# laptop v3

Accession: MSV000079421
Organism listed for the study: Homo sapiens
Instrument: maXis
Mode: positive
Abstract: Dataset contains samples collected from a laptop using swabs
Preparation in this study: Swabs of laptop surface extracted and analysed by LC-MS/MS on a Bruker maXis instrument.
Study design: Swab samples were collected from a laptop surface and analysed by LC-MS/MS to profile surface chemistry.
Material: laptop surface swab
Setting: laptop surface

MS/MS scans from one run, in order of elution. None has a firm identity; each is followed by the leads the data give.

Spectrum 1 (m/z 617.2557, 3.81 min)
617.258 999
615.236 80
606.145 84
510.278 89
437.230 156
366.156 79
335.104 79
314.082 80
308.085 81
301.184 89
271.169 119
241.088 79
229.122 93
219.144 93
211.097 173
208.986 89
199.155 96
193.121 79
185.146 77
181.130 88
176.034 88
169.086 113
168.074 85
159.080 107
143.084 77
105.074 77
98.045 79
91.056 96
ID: Ion formula probably C30H42NaO12+. This scan alone may not settle the call.

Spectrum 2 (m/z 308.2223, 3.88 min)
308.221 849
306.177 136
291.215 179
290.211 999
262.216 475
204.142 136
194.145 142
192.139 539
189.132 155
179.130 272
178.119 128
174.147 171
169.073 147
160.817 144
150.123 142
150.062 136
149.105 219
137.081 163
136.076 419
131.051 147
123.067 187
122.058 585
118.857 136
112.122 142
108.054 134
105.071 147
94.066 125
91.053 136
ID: Likely formula C18H29NO3 ([M+H]+, ion C18H30NO3+).

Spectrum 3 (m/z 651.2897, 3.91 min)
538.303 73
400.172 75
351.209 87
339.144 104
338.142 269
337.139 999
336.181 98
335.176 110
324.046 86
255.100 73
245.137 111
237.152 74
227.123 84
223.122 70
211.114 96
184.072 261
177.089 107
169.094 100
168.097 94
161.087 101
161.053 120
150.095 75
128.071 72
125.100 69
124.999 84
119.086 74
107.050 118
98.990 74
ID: Low-mass fragments fit 119.086 C9H11+, 107.050 C7H7O+.

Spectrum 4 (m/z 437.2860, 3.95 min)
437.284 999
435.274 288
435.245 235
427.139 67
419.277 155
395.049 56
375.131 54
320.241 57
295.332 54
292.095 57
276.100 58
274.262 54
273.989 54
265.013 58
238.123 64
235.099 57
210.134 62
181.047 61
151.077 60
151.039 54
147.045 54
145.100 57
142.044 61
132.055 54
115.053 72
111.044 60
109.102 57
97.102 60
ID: Mass differences fit H2O to 419.277. Low-mass fragments fit 111.044 C6H7O2+, 109.102 C8H13+, 97.102 C7H13+.

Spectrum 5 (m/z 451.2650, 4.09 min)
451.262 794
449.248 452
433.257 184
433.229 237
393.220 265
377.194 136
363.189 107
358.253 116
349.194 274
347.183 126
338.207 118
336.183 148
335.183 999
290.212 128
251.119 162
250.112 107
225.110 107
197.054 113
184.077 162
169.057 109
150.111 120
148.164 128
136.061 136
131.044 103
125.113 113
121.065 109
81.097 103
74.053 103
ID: Low-mass fragments fit 121.065 C8H9O+.

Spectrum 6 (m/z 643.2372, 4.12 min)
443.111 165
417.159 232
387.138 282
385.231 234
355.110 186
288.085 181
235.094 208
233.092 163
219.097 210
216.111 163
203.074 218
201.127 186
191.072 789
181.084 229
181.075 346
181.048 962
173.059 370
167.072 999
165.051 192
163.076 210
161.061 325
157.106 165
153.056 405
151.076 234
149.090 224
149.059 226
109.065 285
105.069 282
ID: Likely formula C33H38O13 ([M+H]+, ion C33H39O13+). Some main peaks are unassigned, so the spectrum may be mixed.

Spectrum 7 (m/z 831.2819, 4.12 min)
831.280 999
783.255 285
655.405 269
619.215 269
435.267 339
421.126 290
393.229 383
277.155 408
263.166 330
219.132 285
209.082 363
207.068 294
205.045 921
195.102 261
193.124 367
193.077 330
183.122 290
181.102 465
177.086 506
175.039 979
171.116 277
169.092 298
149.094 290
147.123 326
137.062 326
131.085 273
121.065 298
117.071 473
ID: Low-mass fragments fit 171.116 C13H15+, 147.123 C5H15N4O+, 131.085 C10H11+, 117.071 C9H9+.

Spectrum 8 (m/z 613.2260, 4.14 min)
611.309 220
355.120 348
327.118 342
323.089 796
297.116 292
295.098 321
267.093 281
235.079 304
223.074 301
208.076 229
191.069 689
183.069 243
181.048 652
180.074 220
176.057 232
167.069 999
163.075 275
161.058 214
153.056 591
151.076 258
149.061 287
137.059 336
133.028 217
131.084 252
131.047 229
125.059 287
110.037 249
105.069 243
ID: Ion formula probably C32H37O12+. This scan alone may not settle the call.

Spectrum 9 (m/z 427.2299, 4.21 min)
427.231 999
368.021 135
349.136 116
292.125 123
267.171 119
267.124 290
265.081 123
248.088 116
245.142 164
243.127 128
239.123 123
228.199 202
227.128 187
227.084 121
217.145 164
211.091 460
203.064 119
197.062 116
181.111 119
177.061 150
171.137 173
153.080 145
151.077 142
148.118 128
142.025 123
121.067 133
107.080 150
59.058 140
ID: Ion formula probably C20H36NaO8+. This ion alone may not settle the call. Some main peaks are unassigned, so the spectrum may be mixed.

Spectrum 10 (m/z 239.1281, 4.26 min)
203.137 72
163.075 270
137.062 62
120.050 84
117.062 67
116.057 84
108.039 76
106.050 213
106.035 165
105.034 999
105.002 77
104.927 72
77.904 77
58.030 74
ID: Likely formula C13H18O4 ([M+H]+, ion C13H19O4+). This scan alone may not settle the call. Confidence 0.84.
Peak formulas, by exact mass: 105.034 = C7H5O+ | 163.075 = C10H11O2+ (C3H8O2 lost)

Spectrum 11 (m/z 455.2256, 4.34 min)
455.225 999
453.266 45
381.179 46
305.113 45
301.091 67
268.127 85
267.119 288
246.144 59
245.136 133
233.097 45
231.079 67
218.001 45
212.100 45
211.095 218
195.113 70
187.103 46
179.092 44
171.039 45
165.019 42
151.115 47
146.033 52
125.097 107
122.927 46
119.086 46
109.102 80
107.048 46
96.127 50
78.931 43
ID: Ion formula probably C21H36NaO9+. This scan alone may not settle the call.

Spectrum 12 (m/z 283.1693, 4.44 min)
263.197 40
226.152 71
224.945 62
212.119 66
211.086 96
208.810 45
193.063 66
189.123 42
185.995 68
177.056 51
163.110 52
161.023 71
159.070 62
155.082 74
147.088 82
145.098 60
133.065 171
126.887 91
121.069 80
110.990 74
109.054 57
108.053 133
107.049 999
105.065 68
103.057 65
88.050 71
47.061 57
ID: Likely formula C19H22O2 ([M+H]+, ion C19H23O2+). Confidence 0.82.
Peak formulas, by exact mass: 107.049 = C7H7O+ | 133.065 = C9H9O+

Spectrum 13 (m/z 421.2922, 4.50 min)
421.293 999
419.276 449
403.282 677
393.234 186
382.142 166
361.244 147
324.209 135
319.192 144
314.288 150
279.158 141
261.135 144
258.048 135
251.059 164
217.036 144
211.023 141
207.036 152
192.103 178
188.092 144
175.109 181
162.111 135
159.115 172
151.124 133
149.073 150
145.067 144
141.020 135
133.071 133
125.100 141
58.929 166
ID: Mass differences fit H2O to 403.282. Low-mass fragments fit 151.124 C9H15N2+. Ranked ion formulas (unconfirmed): C20H41N2O7+ (40% of fragment height).

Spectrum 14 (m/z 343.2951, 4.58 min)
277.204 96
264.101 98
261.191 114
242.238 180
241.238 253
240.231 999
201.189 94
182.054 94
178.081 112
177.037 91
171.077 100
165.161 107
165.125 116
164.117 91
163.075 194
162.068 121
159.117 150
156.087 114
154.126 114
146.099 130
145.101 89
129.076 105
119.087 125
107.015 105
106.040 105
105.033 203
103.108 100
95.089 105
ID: Ion formula probably C19H39N2O3+.

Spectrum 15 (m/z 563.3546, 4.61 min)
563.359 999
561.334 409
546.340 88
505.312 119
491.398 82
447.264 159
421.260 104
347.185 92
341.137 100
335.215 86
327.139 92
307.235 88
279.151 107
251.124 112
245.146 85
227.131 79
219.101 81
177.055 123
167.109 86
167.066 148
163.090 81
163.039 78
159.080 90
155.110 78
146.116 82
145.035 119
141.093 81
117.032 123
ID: Ion formula probably C30H52NaO8+. This scan alone may not settle the call.

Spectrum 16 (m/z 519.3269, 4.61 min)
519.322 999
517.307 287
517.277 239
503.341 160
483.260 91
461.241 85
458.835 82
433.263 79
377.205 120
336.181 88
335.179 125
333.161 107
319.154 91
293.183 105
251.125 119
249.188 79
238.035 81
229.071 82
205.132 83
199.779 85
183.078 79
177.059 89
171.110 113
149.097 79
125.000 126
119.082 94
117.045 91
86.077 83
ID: Low-mass fragments fit 149.097 C10H13O+, 117.045 C7H5N2+.

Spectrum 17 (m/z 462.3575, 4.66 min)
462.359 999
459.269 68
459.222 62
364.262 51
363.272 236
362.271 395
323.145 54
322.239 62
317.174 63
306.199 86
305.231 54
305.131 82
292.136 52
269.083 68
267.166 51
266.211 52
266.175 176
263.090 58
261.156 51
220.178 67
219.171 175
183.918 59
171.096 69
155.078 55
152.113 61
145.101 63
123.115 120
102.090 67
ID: The ion is C28H48NO4+.

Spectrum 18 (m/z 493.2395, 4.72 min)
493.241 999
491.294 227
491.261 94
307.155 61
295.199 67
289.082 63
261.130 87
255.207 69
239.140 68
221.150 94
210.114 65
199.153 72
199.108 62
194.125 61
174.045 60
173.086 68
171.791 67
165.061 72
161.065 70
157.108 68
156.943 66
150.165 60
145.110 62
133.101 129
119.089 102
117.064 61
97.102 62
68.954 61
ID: Low-mass fragments fit 157.108 C6H13N4O+, 133.101 C10H13+, 97.102 C7H13+.

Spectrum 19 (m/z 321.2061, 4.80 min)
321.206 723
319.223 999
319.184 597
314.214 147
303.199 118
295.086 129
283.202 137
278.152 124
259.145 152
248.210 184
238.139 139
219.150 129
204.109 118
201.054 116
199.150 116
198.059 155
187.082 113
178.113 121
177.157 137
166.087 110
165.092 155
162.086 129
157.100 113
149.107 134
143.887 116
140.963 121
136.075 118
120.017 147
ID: Ion formula probably C19H29O4+. This spectrum alone may not be enough to confirm it. Some main peaks are unassigned, so the spectrum may be mixed.
